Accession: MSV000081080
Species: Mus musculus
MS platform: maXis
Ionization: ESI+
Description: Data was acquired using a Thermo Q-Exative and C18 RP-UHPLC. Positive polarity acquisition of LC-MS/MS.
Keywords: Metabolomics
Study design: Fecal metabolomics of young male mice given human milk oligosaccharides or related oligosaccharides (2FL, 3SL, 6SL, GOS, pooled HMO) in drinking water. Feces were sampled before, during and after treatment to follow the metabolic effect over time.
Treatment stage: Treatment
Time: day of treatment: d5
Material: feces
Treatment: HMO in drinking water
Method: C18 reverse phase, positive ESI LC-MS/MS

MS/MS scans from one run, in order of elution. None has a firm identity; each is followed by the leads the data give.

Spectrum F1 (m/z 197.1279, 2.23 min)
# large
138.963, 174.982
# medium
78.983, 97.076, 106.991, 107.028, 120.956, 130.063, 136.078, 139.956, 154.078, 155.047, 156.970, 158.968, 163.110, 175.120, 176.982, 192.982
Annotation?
Tentative composition C10H17N2O2+. Much of the strong signal is not assigned to this ion.

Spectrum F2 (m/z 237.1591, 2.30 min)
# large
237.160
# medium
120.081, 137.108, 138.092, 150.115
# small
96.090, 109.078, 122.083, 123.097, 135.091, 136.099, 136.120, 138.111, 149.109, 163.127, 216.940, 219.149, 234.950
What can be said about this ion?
Tentative composition C13H21N2O2+.

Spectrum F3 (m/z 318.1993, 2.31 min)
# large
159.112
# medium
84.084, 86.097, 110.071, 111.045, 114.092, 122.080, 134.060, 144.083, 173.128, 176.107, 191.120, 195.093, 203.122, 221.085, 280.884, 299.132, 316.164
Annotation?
Low-mass fragments fit 110.071 C5H8N3+, 86.097 C5H12N+. Possible markers: 110.071 (histidine immonium), 86.097 (leucine or isoleucine immonium).

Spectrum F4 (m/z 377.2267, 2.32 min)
# large
200.129 [C10H18NO3+]
# medium
117.054 [C5H9O3+], 164.107 [C10H14NO+], 166.123 [C10H16NO+], 182.117 [C10H16NO2+], 218.103 [C9H16NO5+], 323.197 [C17H27N2O4+ (3 H2O lost)]
# small
96.045 [C5H6NO+], 98.097 [C6H12N+], 99.044 [C5H7O2+], 114.054, 130.051 [C5H8NO3+], 188.093 [C8H14NO4+], 200.092 [C9H14NO4+], 201.132, 202.108 [C9H16NO4+], 218.140 [C10H20NO4+], 228.088
Annotation?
Ion C17H33N2O7+, likely [M+H]+ of C17H32N2O7; structure open. A better scan would help confirm this.

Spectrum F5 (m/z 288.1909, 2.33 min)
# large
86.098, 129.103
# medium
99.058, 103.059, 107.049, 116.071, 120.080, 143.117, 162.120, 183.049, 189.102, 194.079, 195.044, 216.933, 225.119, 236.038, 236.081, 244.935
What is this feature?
Composition C13H26N3O4+; not identified further. A better scan would help confirm this. Much of the strong signal is not assigned to this ion.

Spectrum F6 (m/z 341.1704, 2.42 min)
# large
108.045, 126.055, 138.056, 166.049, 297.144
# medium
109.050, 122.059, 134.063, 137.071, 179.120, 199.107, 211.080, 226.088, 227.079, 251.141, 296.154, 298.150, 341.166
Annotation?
Tentative formulas, best first: C16H25N2O6+ 0.36.

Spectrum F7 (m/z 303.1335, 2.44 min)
# large
195.093 [C13H11N2+]
# medium
196.094, 285.123 [C16H17N2O3+ (H2O lost)]
# small
86.095, 157.135, 182.084, 198.078 [C9H12NO4+], 207.092 [C14H11N2+ (C2H8O4 lost)], 208.096, 209.104, 210.045, 222.077 [C11H12NO4+ (C5H7N lost)], 224.095, 225.102 [C14H13N2O+ (C2H6O3 lost)], 249.101, 267.109, 286.129, 303.135 [precursor]
Annotation?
[M+H]+ of C16H18N2O4; best candidate, uncertain: Aspergillspin B, OCC(O)C(O)CC(O)c1nccc2c1[nH]c1ccccc12. Likely class: Harmala alkaloids.
Candidates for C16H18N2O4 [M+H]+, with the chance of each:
- Aspergillspin B, OCC(O)C(O)CC(O)c1nccc2c1[nH]c1ccccc12, p=0.59
- other, p=0.41

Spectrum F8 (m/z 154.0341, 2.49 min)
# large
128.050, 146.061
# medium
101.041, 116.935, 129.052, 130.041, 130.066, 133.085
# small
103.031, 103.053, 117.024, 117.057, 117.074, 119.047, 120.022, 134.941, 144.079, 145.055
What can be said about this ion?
No confident match or formula.

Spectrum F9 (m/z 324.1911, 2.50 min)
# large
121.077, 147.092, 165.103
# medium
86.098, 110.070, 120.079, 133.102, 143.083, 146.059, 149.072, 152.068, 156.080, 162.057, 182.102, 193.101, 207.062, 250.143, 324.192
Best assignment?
Tentative composition C16H26N3O4+.

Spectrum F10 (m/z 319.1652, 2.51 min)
# large
219.113 [C12H15N2O2+], 319.165 [precursor]
# medium
116.072 [C5H10NO2+], 119.060 [C7H7N2+], 148.111, 180.097, 220.119, 248.025, 275.215, 277.189
# small
84.080 [C5H10N+], 96.045 [C5H6NO+], 120.083, 149.088, 156.076, 165.108, 230.015, 232.170 [C15H22NO+ (C2HNO3 lost)]
Best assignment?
Tentative composition C17H23N2O4+.

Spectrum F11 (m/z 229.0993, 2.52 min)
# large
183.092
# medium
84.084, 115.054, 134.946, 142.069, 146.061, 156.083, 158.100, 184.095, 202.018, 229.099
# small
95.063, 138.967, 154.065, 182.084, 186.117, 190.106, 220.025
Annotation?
Tentative composition C10H17N2O2S+. This spectrum alone may not be enough to confirm it.

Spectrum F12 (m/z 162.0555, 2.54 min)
# large
116.050 [C8H6N+ (CH2O2 lost)], 144.045 [C9H6NO+ (H2O lost)]
# medium
89.039 [C7H5+ (C2H3NO2 lost)], 145.049, 162.056 [precursor]
# small
99.011, 104.054, 115.045, 117.056, 128.052, 132.044 [C8H6NO+ (CH2O lost)], 142.986
What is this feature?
Ion C9H8NO2+, likely [M+H]+ of C9H7NO2; structure open. Likely class: Quinolines and derivatives. A better scan would help confirm this.
Candidates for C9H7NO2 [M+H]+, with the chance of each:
- 2,8-Quinolinediol, O=c1ccc2cccc(O)c2[nH]1, p=0.12
- quinoline-2,6-diol, Oc1ccc2nc(O)ccc2c1, p=0.04
- Quinoline-4,8-diol, Oc1ccnc2c(O)cccc12, p=0.04
- other, p=0.80

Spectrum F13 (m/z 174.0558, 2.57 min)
# large
128.051 [C9H6N+ (CH2O2 lost)]
# medium
90.904, 91.055 [C7H7+ (C3HNO2 lost)], 104.047, 105.036, 106.992, 117.060, 118.068, 123.028, 129.056, 131.074, 132.044 [C8H6NO+ (C2H2O lost)], 135.073, 146.060 [C9H8NO+ (CO lost)], 147.063
# small
68.882, 133.050, 154.916
What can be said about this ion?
Ion C10H8NO2+, likely [M+H]+ of C10H7NO2; structure open.
Candidates, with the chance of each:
- (2-oxo-2,3-dihydro-1H-indol-3-yl)acetic acid, O=C(O)CC1C(O)=Nc2ccccc21 as [M+H-H2O]+, p=0.07
- 2-quinolinecarboxylic acid, O=C(O)c1ccc2ccccc2n1 as [M+H]+, p=0.04
- 4-benzylidene-1,3-oxazol-5-one, O=C1OC=NC1=Cc1ccccc1 as [M+H]+, p=0.04
- other, p=0.85

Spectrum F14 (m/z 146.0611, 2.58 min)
# large
128.049 [C9H6N+ (H2O lost)]
# medium
91.054 [C7H7+ (C2HNO lost)], 105.059, 129.057, 132.046, 133.052 [C8H7NO+•], 144.048, 146.061 [precursor]
# small
84.963, 101.053, 104.048, 108.022, 108.964, 116.011, 117.022, 117.059, 133.078, 142.983
Best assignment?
Composition C9H8NO+; not identified further. A better scan would help confirm this.

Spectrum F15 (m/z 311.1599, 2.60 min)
# large
136.039 [C7H6NO2+], 311.162 [precursor]
# medium
108.044 [C6H6NO+], 111.055 [C5H7N2O+], 112.040 [C5H6NO2+], 149.072 [C8H9N2O+], 149.109, 175.086 [C10H11N2O+], 176.055 [C6H10NO5+], 193.099 [C10H13N2O2+], 208.064, 209.129 [C11H17N2O2+], 211.108 [C10H15N2O3+], 215.158, 293.145, 294.918, 295.096, 309.182
What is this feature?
Tentative composition C15H23N2O5+.

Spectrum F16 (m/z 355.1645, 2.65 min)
# large
255.113 [C15H15N2O2+], 324.146 [C19H20N2O3+•], 355.166 [precursor]
# medium
130.085, 132.082 [C9H10N+], 134.098, 141.053, 156.078, 188.067, 219.145, 224.093 [C11H14NO4+], 256.113 [C19H14N+ (CH9NO4 lost)], 291.161, 295.145 [C18H19N2O2+ (C2H4O2 lost)], 296.146, 307.145 [C19H19N2O2+ (CH4O2 lost)], 323.138 [C19H19N2O3+ (CH4O lost)], 353.206
Identity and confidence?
Tentative composition C20H23N2O4+.
Candidates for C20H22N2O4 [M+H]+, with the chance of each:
- Alstolucine E, COC(=O)C1=C2Nc3c(O)cccc3C23CCN2CC(C(C)=O)C1CC23, p=0.14
- other, p=0.86

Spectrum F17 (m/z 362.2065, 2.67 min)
# large
173.108 [C11H13N2+], 344.197 [C19H26N3O3+ (H2O lost)], 362.206 [precursor]
# medium
84.080 [C5H10N+], 146.097 [C10H12N+], 148.112 [C10H14N+], 175.124 [C11H15N2+], 186.116 [C12H14N2+•], 187.124 [C12H15N2+], 239.153 [C13H21NO3+•], 241.169, 256.182 [C16H22N3+], 257.167 [C16H21N2O+], 275.174, 300.207 [C18H26N3O+ (CH2O3 lost)], 302.184, 320.199 [C17H26N3O3+ (C2H2O lost)], 345.202
What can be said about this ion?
Ion C19H28N3O4+, likely [M+H]+ of C19H27N3O4; structure open. A better scan would help confirm this.

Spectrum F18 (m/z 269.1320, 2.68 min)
# large
175.123 [C11H15N2+ (C2H6O2S lost)], 223.126 [C12H19N2S+ (CH2O2 lost)], 269.131 [precursor]
# medium
92.050 [C6H6N+], 105.069, 108.046 [C6H6NO+], 109.104, 120.082 [C8H10N+], 122.096 [C8H12N+], 137.108 [C8H13N2+], 144.082, 148.097, 156.011 [C6H6NO2S+], 163.124 [C10H15N2+], 221.129 [C12H17N2O2+ (CH4S lost)], 267.114, 267.165
# small
194.107 [C10H14N2O2+•]
What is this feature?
Tentative composition C13H21N2O2S+.

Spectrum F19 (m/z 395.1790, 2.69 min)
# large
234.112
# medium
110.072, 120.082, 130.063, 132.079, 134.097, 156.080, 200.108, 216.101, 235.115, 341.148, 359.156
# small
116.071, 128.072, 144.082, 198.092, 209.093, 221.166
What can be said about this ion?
Precursor loses 3 H2O to 341.148. Low-mass fragments fit 144.082 C10H10N+, 134.097 C9H12N+, 128.072 C6H10NO2+, 120.082 C8H10N+, 116.071 C5H10NO2+. Possible markers: 120.082 (phenylalanine immonium).

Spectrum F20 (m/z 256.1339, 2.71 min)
# large
156.082 [C11H10N+]
# medium
157.082, 214.067, 256.132 [precursor]
# small
84.960, 89.039 [C7H5+], 91.057, 105.036, 128.057, 132.085, 143.068, 144.108, 176.106, 186.111, 188.084, 218.942, 225.104, 235.040
What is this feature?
Composition C16H18NO2+; not identified further. A better scan would help confirm this.
Candidates, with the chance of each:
- Prodolic acid, CCCC1(CC(=O)O)OCCc2c1[nH]c1ccccc21 as [M+H-H2O]+, p=0.23
- tert-butyl (NE)-N-(naphthalen-1-ylmethylidene)carbamate, CC(C)(C)OC(=O)N=Cc1cccc2ccccc12 as [M+H]+, p=0.03
- Cc1ccc2c(c1)C1OCCC1C(c1ccco1)N2 as [M+H]+, p=0.03
- other, p=0.71

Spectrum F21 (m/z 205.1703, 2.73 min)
# large
205.171 [precursor]
# medium
149.107 [C9H13N2+ (C4H8 lost)], 150.114
# small
109.076 [C6H9N2+ (C7H12 lost)], 109.101 [C8H13+ (C5H8N2 lost)], 110.086, 121.077 [C7H9N2+ (C6H12 lost)], 136.063, 137.108 [C8H13N2+ (C5H8 lost)], 147.089, 151.120, 156.056, 161.108 [C10H13N2+ (C3H8 lost)], 163.124 [C10H15N2+ (C3H6 lost)], 164.132, 174.987, 177.138, 189.144
Identity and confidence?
Ion C13H21N2+, likely [M+H]+ of C13H20N2; structure open. A better scan would help confirm this.

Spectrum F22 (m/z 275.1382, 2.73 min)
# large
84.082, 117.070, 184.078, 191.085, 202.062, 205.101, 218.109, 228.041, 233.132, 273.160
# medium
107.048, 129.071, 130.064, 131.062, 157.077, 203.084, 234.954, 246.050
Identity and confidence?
Low-mass fragments fit 129.071 C10H9+, 117.070 C9H9+.

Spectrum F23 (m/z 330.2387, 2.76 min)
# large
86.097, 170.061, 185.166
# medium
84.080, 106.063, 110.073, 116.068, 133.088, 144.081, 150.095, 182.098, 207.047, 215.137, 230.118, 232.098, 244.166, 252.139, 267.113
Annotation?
Composition C16H32N3O4+; not identified further. A better scan would help confirm this. Much of the strong signal is not assigned to this ion.

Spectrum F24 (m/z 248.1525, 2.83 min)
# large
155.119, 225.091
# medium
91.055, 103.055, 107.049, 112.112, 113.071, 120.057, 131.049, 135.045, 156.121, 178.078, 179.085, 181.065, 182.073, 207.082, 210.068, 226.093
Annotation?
Low-mass fragments fit 155.119 C8H15N2O+, 113.071 C5H9N2O+, 112.112 C7H14N+.

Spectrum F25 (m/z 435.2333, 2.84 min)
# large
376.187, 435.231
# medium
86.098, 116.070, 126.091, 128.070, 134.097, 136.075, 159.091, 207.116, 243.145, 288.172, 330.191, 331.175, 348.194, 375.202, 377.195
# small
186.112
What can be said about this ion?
Low-mass fragments fit 134.097 C9H12N+, 116.070 C5H10NO2+.
